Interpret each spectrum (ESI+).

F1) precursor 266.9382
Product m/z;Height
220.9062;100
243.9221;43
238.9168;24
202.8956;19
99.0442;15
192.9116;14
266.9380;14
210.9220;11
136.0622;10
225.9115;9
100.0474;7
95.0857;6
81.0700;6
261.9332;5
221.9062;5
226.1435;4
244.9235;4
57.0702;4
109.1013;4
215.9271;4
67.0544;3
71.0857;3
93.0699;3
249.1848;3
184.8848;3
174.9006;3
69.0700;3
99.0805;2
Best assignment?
Reads as inorganic or metal-containing ion. Confidence 0.80. Retention time: 731 s.

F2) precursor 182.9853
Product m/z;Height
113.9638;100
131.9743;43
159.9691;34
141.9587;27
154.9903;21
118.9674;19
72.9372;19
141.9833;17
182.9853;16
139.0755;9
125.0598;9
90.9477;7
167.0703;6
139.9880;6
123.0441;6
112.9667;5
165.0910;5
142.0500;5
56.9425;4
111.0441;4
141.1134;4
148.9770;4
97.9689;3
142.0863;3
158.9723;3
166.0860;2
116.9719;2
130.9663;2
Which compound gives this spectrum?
Reads as inorganic or metal-containing ion. Confidence 0.80. Retention time: 732 s.

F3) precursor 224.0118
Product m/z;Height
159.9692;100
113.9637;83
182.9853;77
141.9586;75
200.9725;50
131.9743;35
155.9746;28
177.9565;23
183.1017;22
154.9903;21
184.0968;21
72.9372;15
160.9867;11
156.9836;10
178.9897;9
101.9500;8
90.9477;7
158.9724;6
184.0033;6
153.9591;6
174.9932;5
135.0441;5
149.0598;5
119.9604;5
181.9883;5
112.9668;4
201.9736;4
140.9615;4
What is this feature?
Likely iron adduct ion: FeC7H10N3O2+. Confidence 0.90. Retention time: 732 s.

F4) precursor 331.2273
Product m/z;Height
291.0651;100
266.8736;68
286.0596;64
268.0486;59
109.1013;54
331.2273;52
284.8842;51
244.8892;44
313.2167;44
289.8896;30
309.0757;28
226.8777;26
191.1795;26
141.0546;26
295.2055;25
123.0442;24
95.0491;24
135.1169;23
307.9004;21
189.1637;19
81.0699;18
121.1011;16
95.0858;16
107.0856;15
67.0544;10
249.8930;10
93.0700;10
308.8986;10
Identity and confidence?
C21H31O3+; most likely C21H30O3 as [M+H]+. No structure assigned. Much of the strong signal is not assigned to this ion. Retention time: 733 s.

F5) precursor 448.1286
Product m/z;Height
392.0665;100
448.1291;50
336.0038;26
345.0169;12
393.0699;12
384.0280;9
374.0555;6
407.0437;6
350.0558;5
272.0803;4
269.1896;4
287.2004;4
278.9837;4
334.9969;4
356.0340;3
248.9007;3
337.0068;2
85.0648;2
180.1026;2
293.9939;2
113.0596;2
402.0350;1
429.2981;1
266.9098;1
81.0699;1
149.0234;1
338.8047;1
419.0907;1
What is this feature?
Precursor loses C4H8 to 392.0665. Retention time: 734 s.

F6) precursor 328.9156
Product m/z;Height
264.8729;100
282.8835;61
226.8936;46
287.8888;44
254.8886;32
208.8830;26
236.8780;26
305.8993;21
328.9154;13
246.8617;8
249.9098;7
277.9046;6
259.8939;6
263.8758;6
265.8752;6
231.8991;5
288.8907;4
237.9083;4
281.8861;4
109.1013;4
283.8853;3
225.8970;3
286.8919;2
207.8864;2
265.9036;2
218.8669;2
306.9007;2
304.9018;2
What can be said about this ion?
Reads as inorganic or metal-containing ion. Confidence 0.80. Retention time: 735 s.

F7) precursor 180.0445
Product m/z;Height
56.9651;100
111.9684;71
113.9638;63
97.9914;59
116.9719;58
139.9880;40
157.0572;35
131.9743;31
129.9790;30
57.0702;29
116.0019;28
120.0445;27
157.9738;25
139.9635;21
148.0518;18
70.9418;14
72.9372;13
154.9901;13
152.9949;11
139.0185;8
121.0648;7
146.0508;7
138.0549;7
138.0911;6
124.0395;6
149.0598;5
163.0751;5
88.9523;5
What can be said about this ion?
Small ions: 57.0702 C4H9+. Retention time: 735 s.

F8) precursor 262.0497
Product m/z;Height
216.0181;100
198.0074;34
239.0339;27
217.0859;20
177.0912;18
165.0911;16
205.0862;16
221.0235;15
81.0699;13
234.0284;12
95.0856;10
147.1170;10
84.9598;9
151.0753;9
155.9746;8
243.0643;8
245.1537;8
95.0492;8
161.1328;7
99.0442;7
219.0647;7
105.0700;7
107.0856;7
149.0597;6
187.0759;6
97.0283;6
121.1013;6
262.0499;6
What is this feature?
Likely calcium adduct ion: CaC7H15N4O2Cl+. Confidence 0.64. Retention time: 736 s.

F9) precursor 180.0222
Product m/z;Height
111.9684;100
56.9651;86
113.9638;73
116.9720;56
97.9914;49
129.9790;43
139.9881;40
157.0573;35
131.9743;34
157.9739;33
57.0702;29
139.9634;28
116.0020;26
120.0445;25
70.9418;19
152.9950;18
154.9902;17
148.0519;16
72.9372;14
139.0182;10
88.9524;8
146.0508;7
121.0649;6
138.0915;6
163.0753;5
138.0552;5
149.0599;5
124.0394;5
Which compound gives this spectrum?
Reads as inorganic or metal-containing ion. Confidence 0.80. Retention time: 736 s.

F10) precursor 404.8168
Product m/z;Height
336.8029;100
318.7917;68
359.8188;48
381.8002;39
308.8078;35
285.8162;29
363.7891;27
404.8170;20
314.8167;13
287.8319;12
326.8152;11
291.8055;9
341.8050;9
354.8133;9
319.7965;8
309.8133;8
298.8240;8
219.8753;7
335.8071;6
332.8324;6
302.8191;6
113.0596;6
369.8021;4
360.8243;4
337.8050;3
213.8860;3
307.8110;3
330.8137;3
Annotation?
Reads as inorganic or metal-containing ion. Confidence 0.80. Retention time: 738 s.

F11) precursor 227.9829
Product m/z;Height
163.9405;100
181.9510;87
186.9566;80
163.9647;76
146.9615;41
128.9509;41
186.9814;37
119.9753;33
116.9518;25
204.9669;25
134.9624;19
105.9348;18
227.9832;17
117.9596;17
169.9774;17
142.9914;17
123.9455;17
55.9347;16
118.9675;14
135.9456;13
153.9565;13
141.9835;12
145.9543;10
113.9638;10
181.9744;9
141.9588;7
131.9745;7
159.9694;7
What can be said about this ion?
Reads as inorganic or metal-containing ion. Confidence 0.80. Retention time: 739 s.

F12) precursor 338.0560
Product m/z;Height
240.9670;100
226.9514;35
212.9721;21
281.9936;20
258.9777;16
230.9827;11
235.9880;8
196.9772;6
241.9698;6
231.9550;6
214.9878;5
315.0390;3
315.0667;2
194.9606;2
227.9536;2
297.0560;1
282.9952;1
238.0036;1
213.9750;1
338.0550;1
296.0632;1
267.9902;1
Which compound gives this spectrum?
Reads as inorganic or metal-containing ion. Confidence 0.80. Retention time: 740 s.

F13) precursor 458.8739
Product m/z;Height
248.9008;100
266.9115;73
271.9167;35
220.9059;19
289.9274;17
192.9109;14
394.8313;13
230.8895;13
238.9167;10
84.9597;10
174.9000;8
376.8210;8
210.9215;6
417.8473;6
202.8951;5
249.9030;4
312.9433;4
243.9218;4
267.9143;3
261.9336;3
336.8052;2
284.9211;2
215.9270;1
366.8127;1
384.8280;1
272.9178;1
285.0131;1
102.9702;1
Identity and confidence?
Reads as inorganic or metal-containing ion. Confidence 0.80. Retention time: 740 s.

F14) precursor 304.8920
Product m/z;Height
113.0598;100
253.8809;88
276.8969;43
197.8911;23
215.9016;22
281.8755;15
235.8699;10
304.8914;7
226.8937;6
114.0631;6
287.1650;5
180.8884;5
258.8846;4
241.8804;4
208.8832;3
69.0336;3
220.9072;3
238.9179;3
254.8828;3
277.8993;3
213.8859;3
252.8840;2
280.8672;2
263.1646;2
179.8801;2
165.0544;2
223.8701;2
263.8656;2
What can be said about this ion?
Reads as inorganic or metal-containing ion. Confidence 0.80. Retention time: 740 s.

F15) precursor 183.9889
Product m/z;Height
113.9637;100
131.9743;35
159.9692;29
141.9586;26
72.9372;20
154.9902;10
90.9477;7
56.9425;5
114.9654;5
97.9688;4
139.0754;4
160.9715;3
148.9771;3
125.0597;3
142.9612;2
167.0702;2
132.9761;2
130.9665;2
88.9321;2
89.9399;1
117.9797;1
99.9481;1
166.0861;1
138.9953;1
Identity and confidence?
Reads as inorganic or metal-containing ion. Confidence 0.80. Retention time: 740 s.

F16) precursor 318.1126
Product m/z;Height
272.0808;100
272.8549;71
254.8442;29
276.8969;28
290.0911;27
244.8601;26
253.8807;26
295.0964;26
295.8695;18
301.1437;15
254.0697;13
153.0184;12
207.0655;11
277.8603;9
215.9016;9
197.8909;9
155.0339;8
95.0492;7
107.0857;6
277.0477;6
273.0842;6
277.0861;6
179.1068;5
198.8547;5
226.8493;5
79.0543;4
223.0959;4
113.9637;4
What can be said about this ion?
Small ions: 155.0339 C7H7O4+, 107.0857 C8H11+, 95.0492 C6H7O+. Retention time: 741 s.

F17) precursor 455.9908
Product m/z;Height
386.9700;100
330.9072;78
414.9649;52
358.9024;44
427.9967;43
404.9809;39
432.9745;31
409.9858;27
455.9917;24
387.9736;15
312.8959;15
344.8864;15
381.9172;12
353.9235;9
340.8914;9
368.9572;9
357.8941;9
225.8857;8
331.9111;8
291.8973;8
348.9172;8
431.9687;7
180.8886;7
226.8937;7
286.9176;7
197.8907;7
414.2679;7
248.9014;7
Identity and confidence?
Reads as inorganic or metal-containing ion. Confidence 0.80. Retention time: 741 s.

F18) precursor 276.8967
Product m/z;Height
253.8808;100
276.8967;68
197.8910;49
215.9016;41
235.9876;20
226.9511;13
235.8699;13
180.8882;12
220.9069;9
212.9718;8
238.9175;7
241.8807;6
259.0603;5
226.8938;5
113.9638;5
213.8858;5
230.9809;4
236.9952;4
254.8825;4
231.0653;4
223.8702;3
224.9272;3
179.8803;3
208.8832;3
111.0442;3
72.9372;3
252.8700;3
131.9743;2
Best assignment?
Reads as inorganic or metal-containing ion. Confidence 0.80. Retention time: 742 s.

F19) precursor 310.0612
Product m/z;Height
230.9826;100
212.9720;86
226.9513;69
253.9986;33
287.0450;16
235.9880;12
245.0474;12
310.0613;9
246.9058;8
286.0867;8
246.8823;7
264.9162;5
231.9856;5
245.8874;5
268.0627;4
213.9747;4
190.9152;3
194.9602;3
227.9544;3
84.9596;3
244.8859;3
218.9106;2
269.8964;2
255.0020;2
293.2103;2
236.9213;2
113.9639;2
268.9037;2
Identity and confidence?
Reads as inorganic or metal-containing ion. Confidence 0.80. Retention time: 742 s.

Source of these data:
Organism or sample type: Alternaria
Instrument: Q Exactive
Preparation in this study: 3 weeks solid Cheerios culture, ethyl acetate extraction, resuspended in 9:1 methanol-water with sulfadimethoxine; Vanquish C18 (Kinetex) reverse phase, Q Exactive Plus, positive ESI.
Extract: ethyl acetate
Time: 3 weeks
Method: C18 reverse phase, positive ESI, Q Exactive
Material: fungal culture extract
Project: Chemical and Genetic Fungal Diversity
MassIVE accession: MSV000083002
